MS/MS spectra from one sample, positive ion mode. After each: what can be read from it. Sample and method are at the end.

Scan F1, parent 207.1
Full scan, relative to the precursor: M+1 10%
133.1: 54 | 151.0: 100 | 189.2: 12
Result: Ion formula probably C11H15N2O2+. This ion alone may not settle the call. Observed at 14.3 min. Collision energy 35.

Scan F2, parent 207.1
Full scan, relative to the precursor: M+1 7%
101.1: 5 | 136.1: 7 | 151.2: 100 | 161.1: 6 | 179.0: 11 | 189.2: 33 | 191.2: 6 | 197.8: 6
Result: Ion formula probably C11H15N2O2+. This ion alone may not settle the call. Observed at 14.4 min. Collision energy 35.

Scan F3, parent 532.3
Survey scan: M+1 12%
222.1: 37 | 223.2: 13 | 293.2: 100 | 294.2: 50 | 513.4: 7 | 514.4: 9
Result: [M+H]+ of C28H42N4O6; best candidate, uncertain: Kukoamine A, O=C(CCc1ccc(O)c(O)c1)NCCCNCCCCNCCCNC(=O)CCc1ccc(O)c(O)c1. What was isolated is the M+1 isotope of that ion. Estimated probability 0.56. Observed at 14.4 min. Collision energy 35.

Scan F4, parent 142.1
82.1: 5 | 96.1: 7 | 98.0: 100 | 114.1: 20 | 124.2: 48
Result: Ion formula probably C6H12N3O+. This scan alone may not settle the call. Observed at 14.0 min. Collision energy 35.

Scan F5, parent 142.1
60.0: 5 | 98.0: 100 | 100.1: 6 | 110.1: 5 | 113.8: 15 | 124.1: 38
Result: Ion formula probably C6H12N3O+. This scan alone may not settle the call. Observed at 14.1 min. Collision energy 35.

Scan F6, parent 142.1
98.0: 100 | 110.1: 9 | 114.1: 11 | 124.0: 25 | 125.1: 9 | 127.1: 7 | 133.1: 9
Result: The ion is C6H12N3O+. This scan alone may not settle the call. Observed at 13.8 min. Collision energy 35.

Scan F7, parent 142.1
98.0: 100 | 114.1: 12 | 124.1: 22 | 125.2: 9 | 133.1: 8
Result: The ion is C6H12N3O+. This scan alone may not settle the call. Observed at 13.8 min. Collision energy 35.

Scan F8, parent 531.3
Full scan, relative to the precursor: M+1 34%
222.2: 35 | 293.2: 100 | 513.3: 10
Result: [M+H]+ of C28H42N4O6; best candidate, uncertain: Kukoamine A, O=C(CCc1ccc(O)c(O)c1)NCCCNCCCCNCCCNC(=O)CCc1ccc(O)c(O)c1. This scan alone may not settle the call. Estimated probability 0.57. Observed at 14.3 min. Collision energy 35.
Structure candidates for C28H42N4O6 [M+H]+, most likely first: Kukoamine A, O=C(CCc1ccc(O)c(O)c1)NCCCNCCCCNCCCNC(=O)CCc1ccc(O)c(O)c1, p=0.57; Kukoamine B, NCCCN(CCCCNCCCNC(=O)CCc1ccc(O)c(O)c1)C(=O)CCc1ccc(O)c(O)c1, p=0.04; Kukoamine C, NCCCN(CCCCN(CCCN)C(=O)CCc1ccc(O)c(O)c1)C(=O)CCc1ccc(O)c(O)c1, p=0.03; none of these, p=0.36

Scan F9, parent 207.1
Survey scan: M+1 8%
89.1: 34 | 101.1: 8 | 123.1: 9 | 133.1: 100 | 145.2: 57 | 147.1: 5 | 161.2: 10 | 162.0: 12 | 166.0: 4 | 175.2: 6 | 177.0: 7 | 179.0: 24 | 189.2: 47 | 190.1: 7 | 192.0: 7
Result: Ion formula probably C11H15N2O2+. This ion alone may not settle the call. Observed at 14.4 min. Collision energy 35.

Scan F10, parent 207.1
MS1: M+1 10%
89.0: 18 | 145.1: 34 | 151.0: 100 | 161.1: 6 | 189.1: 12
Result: Ion formula probably C11H15N2O2+. This ion alone may not settle the call. Observed at 14.1 min. Collision energy 35.

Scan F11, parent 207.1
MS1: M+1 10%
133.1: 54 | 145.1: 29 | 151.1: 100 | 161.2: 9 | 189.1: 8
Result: The ion is C11H15N2O2+. This ion alone may not settle the call. Observed at 14.2 min. Collision energy 35.

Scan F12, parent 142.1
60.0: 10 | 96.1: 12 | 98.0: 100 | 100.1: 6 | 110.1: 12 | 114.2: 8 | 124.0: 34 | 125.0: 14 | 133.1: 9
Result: The ion is C6H12N3O+. This scan alone may not settle the call. Observed at 13.9 min. Collision energy 35.

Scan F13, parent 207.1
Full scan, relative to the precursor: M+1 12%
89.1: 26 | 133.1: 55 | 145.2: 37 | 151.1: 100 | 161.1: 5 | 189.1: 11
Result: Ion formula probably C11H15N2O2+. This ion alone may not settle the call. Observed at 14.2 min. Collision energy 35.

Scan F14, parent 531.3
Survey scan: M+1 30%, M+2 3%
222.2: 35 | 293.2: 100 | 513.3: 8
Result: [M+H]+ of C28H42N4O6; best candidate, uncertain: Kukoamine A, O=C(CCc1ccc(O)c(O)c1)NCCCNCCCCNCCCNC(=O)CCc1ccc(O)c(O)c1. Estimated probability 0.56. Observed at 14.4 min. Collision energy 35.
Structure candidates for C28H42N4O6 [M+H]+, most likely first: Kukoamine A, O=C(CCc1ccc(O)c(O)c1)NCCCNCCCCNCCCNC(=O)CCc1ccc(O)c(O)c1, p=0.56; none of these, p=0.44

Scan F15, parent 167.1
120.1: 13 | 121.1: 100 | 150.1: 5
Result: Ion formula probably C9H12NO2+. What was isolated is the M+1 isotope of that ion. Observed at 14.2 min. Collision energy 35.

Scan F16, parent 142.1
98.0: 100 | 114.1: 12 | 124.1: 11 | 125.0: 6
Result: Ion formula probably C6H12N3O+. This scan alone may not settle the call. Observed at 14.1 min. Collision energy 35.

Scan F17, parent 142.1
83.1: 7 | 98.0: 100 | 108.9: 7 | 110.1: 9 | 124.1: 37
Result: The ion is C6H12N3O+. This scan alone may not settle the call. Observed at 14.0 min. Collision energy 35.

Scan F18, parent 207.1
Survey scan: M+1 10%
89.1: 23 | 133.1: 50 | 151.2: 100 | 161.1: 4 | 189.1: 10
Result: Ion formula probably C11H15N2O2+. This ion alone may not settle the call. Observed at 14.3 min. Collision energy 35.

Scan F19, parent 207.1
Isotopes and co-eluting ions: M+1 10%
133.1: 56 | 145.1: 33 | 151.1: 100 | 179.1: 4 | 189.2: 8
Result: Ion formula probably C11H15N2O2+. This ion alone may not settle the call. Observed at 14.3 min. Collision energy 35.

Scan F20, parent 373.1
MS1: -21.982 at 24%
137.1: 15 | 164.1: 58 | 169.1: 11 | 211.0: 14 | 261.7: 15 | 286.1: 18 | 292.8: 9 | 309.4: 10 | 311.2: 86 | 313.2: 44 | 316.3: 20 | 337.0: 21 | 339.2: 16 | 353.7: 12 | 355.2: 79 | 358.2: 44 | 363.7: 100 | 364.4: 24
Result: Ion formula probably C16H21O10+. This ion alone may not settle the call. Observed at 14.0 min. Collision energy 35.

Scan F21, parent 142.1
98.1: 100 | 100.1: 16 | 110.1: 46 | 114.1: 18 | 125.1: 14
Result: Ion formula probably C6H12N3O+. This scan alone may not settle the call. Observed at 13.9 min. Collision energy 35.

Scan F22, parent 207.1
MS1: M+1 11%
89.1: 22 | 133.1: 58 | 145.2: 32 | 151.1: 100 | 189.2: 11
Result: Ion formula probably C11H15N2O2+. This ion alone may not settle the call. Observed at 14.2 min. Collision energy 35.

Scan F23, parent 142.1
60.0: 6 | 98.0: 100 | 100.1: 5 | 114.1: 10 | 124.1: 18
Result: Ion formula probably C6H12N3O+. This scan alone may not settle the call. Observed at 14.1 min. Collision energy 35.

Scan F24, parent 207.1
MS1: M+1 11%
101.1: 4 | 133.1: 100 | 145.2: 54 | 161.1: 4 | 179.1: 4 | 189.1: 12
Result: Ion formula probably C11H15N2O2+. This ion alone may not settle the call. Observed at 14.2 min. Collision energy 35.

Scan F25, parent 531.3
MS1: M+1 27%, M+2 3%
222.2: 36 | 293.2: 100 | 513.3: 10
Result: [M+H]+ of C28H42N4O6; best candidate, uncertain: Kukoamine A, O=C(CCc1ccc(O)c(O)c1)NCCCNCCCCNCCCNC(=O)CCc1ccc(O)c(O)c1. This scan alone may not settle the call. Estimated probability 0.57. Observed at 14.4 min. Collision energy 35.
Structure candidates for C28H42N4O6 [M+H]+, most likely first: Kukoamine A, O=C(CCc1ccc(O)c(O)c1)NCCCNCCCCNCCCNC(=O)CCc1ccc(O)c(O)c1, p=0.57; Kukoamine B, NCCCN(CCCCNCCCNC(=O)CCc1ccc(O)c(O)c1)C(=O)CCc1ccc(O)c(O)c1, p=0.04; Kukoamine C, NCCCN(CCCCN(CCCN)C(=O)CCc1ccc(O)c(O)c1)C(=O)CCc1ccc(O)c(O)c1, p=0.03; none of these, p=0.36

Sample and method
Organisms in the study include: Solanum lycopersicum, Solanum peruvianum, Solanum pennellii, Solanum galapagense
MS platform: LTQ-FT (Thermo Fisher Scientific)
Sample: organism: Solanum peruvianum; cultivar: LA0372; tissue: fruit
Data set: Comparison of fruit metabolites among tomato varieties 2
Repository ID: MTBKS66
